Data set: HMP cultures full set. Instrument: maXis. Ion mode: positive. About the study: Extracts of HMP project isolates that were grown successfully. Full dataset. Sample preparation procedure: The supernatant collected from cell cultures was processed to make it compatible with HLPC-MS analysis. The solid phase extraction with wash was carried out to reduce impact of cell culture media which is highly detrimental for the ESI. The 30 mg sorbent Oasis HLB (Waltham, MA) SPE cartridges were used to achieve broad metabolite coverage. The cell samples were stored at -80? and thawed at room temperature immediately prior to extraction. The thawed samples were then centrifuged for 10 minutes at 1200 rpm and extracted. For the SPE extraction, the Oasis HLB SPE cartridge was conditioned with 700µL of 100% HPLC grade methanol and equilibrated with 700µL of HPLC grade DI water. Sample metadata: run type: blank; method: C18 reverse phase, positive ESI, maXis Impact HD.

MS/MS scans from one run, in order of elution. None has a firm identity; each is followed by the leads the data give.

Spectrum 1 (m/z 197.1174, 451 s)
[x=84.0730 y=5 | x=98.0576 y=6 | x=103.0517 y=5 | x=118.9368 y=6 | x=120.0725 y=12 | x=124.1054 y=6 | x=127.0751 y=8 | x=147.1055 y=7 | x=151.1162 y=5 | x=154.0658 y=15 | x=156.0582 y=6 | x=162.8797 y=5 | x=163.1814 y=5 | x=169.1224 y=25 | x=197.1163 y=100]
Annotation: Ion formula probably C11H17O3+.

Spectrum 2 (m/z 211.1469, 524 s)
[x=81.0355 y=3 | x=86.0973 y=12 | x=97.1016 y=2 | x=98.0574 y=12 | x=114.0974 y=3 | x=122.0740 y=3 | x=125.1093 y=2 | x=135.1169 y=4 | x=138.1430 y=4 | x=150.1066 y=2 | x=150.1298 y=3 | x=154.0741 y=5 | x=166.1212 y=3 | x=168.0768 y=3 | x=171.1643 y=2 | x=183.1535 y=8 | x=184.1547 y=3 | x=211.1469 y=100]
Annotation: By mass alone: 135.1169 C10H15+, 97.1016 C7H13+, 86.0973 C5H12N+.

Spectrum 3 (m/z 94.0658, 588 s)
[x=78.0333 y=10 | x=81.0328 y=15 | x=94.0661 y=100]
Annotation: Ion formula probably C6H8N+. Possibly formed in the source.
